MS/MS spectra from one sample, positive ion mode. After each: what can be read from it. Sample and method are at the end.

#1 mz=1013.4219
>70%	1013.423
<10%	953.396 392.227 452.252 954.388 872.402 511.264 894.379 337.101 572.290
Best ion formula, uncertain: C46H70NaO23+. This scan alone may not settle the call. (p = 0.68). Retention 372 s.
Annotated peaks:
- 894.379 C42H63NaO19+•
- 953.396 C44H66NaO21+ (C2H4O2 lost)
- 1013.423 C46H70NaO23+ (precursor)

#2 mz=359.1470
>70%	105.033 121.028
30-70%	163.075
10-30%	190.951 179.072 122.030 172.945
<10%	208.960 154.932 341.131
Best ion formula, uncertain: C20H23O6+. (p = 0.73). Retention 372 s.
Annotated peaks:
- 105.033 C7H5O+
- 121.028 C7H5O2+
- 163.075 C10H11O2+

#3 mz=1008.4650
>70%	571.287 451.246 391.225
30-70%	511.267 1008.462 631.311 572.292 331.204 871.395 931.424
Best ion formula, uncertain: C46H74NO23+. Another ion of the same compound would help confirm this. (p = 0.66). Retention 374 s.
Annotated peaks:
- 331.204 C24H27O+
- 391.225 C26H31O3+
- 451.246 C28H35O5+
- 511.267 C30H39O7+
- 571.287 C32H43O9+
- 631.311 C34H47O11+
- 871.395 C42H63O19+
- 931.424 C40H69NO23+•
- 1008.462 C46H74NO23+ (precursor)

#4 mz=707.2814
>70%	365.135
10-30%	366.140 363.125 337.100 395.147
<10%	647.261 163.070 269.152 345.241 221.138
Best ion formula, uncertain: C40H44NaO10+. (p = 0.57). Retention 376 s.
Annotated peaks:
- 269.152 C18H21O2+
- 345.241 C22H33O3+
- 363.125 C13H24NaO10+
- 365.135 C20H22NaO5+

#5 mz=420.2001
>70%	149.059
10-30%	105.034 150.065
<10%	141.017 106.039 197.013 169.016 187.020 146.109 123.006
[M+NH4]+ of C22H26O7, probably 2-[2-[2-(2-benzoyloxyethoxy)ethoxy]ethoxy]ethyl benzoate, O=C(OCCOCCOCCOCCOC(=O)c1ccccc1)c1ccccc1. This scan alone may not settle the call. (p = 0.72). Retention 380 s.
Structure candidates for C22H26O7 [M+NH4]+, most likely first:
- 2-[2-[2-(2-benzoyloxyethoxy)ethoxy]ethoxy]ethyl benzoate, O=C(OCCOCCOCCOCCOC(=O)c1ccccc1)c1ccccc1, p=0.72
- none of these, p=0.28
Annotated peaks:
- 105.034 C7H5O+ benzoyl
- 149.059 C9H9O2+ (*CCOC(=O)c1ccccc1)

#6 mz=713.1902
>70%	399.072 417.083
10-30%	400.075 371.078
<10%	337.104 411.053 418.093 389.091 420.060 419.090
Candidate ion formulas, none certain: C23H41N2O21S+, score 0.44. Retention 383 s.

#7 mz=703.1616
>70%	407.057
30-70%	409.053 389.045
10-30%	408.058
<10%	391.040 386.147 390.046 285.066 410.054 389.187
Candidate ion formulas, none certain: C28H35N2O17S+, score 0.34. Retention 383 s.

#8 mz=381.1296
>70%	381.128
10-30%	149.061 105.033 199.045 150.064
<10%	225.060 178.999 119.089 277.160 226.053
Composition C20H22NaO6+; not identified further. This scan alone may not settle the call. Retention 385 s.

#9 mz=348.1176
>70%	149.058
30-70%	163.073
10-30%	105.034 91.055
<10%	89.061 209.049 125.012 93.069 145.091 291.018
Best ion formula, uncertain: C16H18N3O6+. (p = 0.57). Retention 385 s.
Annotated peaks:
- 93.069 C7H9+
- 163.073 C8H9N3O+•

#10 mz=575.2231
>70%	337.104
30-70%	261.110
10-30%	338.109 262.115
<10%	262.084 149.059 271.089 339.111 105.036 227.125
Best ion formula, uncertain: C31H36NaO9+. (p = 0.60). Retention 386 s.
Annotated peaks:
- 149.059 C9H9O2+
- 261.110 C13H18NaO4+
- 337.104 C18H18NaO5+

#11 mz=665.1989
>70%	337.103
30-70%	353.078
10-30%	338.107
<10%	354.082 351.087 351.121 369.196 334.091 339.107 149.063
Candidate ion formulas, none certain: C26H37N2O18+, score 0.22. Retention 388 s.

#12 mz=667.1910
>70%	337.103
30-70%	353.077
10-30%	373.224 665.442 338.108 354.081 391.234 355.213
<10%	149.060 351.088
Candidate ion formulas, none certain: C24H35N4O18+, score 0.11. Retention 388 s.

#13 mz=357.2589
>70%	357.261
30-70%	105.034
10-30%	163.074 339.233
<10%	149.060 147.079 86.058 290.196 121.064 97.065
Fragments with one fitting formula: 97.065 C6H9O+. Retention 392 s.

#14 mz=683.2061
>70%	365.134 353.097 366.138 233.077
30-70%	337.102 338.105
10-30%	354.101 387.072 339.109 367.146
Likely formula C18H18O6 ([2M+Na]+, ion C36H36NaO12+). Another ion of the same compound would help confirm this. (p = 0.90). Retention 395 s.
Annotated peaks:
- 233.077 C11H14NaO4+
- 337.102 C18H18NaO5+
- 353.097 C18H18NaO6+
- 365.134 C20H22NaO5+

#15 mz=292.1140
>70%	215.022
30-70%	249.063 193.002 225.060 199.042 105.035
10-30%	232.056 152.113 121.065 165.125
Fragments with one fitting formula: 121.065 C8H9O+. Retention 398 s.

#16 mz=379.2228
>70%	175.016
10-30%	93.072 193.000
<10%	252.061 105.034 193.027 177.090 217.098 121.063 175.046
Best ion formula, uncertain: C23H32NaO3+. (p = 0.52). Retention 398 s.
Structure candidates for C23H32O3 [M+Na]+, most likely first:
- 16-Dehydropregnenolone acetate, CC(=O)OC1CCC2(C)C(=CCC3C2CCC2(C)C(C(C)=O)=CCC32)C1, p=0.31
- none of these, p=0.69
Annotated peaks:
- 105.034 C7H5O+
- 177.090 C11H13O2+

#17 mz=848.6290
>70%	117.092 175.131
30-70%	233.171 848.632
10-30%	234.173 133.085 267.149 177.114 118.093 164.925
Tentatively CC(O)COC(C)COC(C)COC(C)COC(C)COC(C)COC(C)COC(C)COC(C)COC(C)COC(C)COC(C)COC(C)COC(C)CO (C42H86O15, [M+NH4]+). This scan alone may not settle the call. (p = 0.66). Retention 399 s.
Structure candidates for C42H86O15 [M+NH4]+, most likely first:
- CC(O)COC(C)COC(C)COC(C)COC(C)COC(C)COC(C)COC(C)COC(C)COC(C)COC(C)COC(C)COC(C)COC(C)CO, p=0.66
- none of these, p=0.34
Annotated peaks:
- 117.092 C6H13O2+
- 133.085 C6H13O3+
- 175.131 C9H19O3+
- 177.114 C11H15NO+•
- 848.632 C42H90NO15+ (precursor)

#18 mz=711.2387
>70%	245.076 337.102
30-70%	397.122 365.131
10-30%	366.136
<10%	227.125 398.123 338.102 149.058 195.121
Best ion formula, uncertain: C38H40NaO12+. This scan alone may not settle the call. (p = 0.76). Retention 401 s.
Annotated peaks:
- 149.058 C9H9O2+
- 227.125 C10H20NaO4+
- 337.102 C18H18NaO5+
- 365.131 C29H17+

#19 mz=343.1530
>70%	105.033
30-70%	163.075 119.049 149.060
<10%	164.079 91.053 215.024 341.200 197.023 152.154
[M+H]+ of C20H22O5; probably Di(propylene glycol) dibenzoate, CC(COCC(C)OC(=O)c1ccccc1)OC(=O)c1ccccc1 or a near isomer. (p = 0.89). Retention 402 s.
Structure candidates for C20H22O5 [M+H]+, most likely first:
- Di(propylene glycol) dibenzoate, CC(COCC(C)OC(=O)c1ccccc1)OC(=O)c1ccccc1, p=0.46
- 2-(2-benzoyloxypropoxy)propyl benzoate, CC(COC(=O)c1ccccc1)OCC(C)OC(=O)c1ccccc1, p=0.10
- 3-(3-benzoyloxypropoxy)propyl benzoate, O=C(OCCCOCCCOC(=O)c1ccccc1)c1ccccc1, p=0.08
- 2-(1-benzoyloxypropan-2-yloxy)propyl benzoate, CC(COC(=O)c1ccccc1)OC(C)COC(=O)c1ccccc1, p=0.03
- none of these, p=0.33
Annotated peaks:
- 91.053 C7H7+
- 105.033 C7H5O+
- 119.049 C8H7O+
- 163.075 C10H11O2+

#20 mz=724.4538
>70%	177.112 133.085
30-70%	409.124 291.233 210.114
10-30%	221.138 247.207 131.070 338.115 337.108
Fragments with one fitting formula: 131.070 C6H11O3+. Retention 405 s.

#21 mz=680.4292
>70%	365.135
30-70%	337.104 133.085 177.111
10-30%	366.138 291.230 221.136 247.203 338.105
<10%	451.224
Fragments with one fitting formula: 133.085 C6H13O3+. Retention 407 s.

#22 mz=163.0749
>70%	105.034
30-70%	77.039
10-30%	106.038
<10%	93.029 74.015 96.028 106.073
Likely formula C10H10O2 ([M+H]+, ion C10H11O2+). This scan alone may not settle the call. (p = 0.84). Retention 413 s.
Structure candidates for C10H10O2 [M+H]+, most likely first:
- Benzoylacetone, CC(=O)CC(=O)c1ccccc1, p=0.27
- 1-(7-methoxycyclohepta-1,3,4,6-tetraen-1-yl)ethanone, COC1=CC=C=CC=C1C(C)=O, p=0.21
- cyclopropyl benzoate, O=C(OC1CC1)c1ccccc1, p=0.03
- none of these, p=0.49
Annotated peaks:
- 77.039 C6H5+ (C4H6O2 lost)
- 105.034 C7H5O+ (C3H6O lost)

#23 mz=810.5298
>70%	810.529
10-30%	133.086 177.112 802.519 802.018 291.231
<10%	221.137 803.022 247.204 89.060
Fragments with one fitting formula: 133.086 C6H13O3+, 89.060 C4H9O2+. Retention 413 s.

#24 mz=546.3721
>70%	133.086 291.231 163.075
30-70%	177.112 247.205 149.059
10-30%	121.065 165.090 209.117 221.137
Fragments with one fitting formula: 133.086 C6H13O3+, 121.065 C8H9O+. Candidate ion formulas, none certain: C27H52N3O8+, score 0.16. Retention 422 s.

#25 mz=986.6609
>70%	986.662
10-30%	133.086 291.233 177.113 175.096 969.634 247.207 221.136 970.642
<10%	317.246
Best ion formula, uncertain: C49H96NO18+. This scan alone may not settle the call. (p = 0.82). Retention 426 s.
Annotated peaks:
- 133.086 C6H13O3+
- 175.096 C8H15O4+
- 177.113 C11H15NO+•
- 317.246 C21H33O2+
- 969.634 C49H93O18+ (NH3 lost)
- 986.662 C49H96NO18+ (precursor)

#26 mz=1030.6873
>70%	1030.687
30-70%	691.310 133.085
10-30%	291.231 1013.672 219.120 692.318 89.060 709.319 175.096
Best ion formula, uncertain: C51H100NO19+. (p = 0.55). Retention 426 s.
Structure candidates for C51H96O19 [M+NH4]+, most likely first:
- CCCCCCCCCc1ccc(OCCOCCOCCOCCOCCOCCOCCOCCOCCOCCOCCOCCOCCOCCOCCOCCOCCOCCO)cc1, p=0.28
- none of these, p=0.72
Annotated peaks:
- 89.060 C4H9O2+
- 133.085 C6H13O3+
- 175.096 C8H15O4+
- 291.231 C19H31O2+
- 1030.687 C51H100NO19+ (precursor)

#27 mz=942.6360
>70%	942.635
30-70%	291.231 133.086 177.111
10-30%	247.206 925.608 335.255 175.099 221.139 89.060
Best ion formula, uncertain: C47H92NO17+. (p = 0.51). Retention 427 s.
Annotated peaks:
- 89.060 C4H9O2+
- 133.086 C6H13O3+
- 175.099 C11H13NO+•
- 177.111 C8H17O4+
- 221.139 C10H21O5+
- 247.206 C17H27O+
- 291.231 C19H31O2+
- 335.255 C21H35O3+
- 925.608 C47H89O17+ (NH3 lost)
- 942.635 C47H92NO17+ (precursor)

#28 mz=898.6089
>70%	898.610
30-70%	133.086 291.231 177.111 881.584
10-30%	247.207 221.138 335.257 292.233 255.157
Tentatively CCCCCCCCCc1ccc(OCCOCCOCCOCCOCCOCCOCCOCCOCCOCCOCCOCCOCCOCCOCCO)cc1 (C45H84O16, [M+NH4]+). This scan alone may not settle the call. (p = 0.62). Retention 427 s.
Structure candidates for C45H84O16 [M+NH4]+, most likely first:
- CCCCCCCCCc1ccc(OCCOCCOCCOCCOCCOCCOCCOCCOCCOCCOCCOCCOCCOCCOCCO)cc1, p=0.62
- none of these, p=0.38
Annotated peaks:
- 133.086 C6H13O3+
- 177.111 C8H17O4+
- 221.138 C10H21O5+
- 255.157 C14H23O4+
- 291.231 C19H31O2+
- 335.257 C21H35O3+
- 881.584 C45H85O16+ (NH3 lost)
- 898.610 C45H88NO16+ (precursor)

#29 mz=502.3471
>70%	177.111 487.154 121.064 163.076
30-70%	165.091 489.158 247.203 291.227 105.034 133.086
Fragments with one fitting formula: 133.086 C6H13O3+. Retention 427 s.

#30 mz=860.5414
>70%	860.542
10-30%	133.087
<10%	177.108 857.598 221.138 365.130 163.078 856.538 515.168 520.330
Best ion formula, uncertain: C48H79NO10P+. This spectrum alone may not be enough to confirm it. Retention 432 s.

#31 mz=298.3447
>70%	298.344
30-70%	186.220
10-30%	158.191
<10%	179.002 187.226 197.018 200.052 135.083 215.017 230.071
Composition C20H44N+; not identified further. This scan alone may not settle the call. Retention 432 s.

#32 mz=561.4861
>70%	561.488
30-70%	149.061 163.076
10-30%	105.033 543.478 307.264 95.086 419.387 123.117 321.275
Best ion formula, uncertain: C36H65O4+. Retention 434 s.

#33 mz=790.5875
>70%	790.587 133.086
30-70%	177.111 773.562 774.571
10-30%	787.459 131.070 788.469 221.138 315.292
Best ion formula, uncertain: C39H84NO14+. (p = 0.67). Retention 434 s.
Annotated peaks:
- 131.070 C6H11O3+
- 133.086 C6H13O3+
- 177.111 C8H17O4+
- 221.138 C10H21O5+
- 315.292 C22H37N+•
- 773.562 C39H81O14+ (NH3 lost)
- 790.587 C39H84NO14+ (precursor)

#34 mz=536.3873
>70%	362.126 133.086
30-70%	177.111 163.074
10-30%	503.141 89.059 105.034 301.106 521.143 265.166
Fragments with one fitting formula: 133.086 C6H13O3+, 89.059 C4H9O2+. Retention 434 s.

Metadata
Source: Homo sapiens
Instrument: maXis
Study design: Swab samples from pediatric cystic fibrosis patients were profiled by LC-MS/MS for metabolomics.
Method: maXis LC-MS/MS
Clinical group: pediatric cystic fibrosis
Project: Pediatric CF samples
Accession: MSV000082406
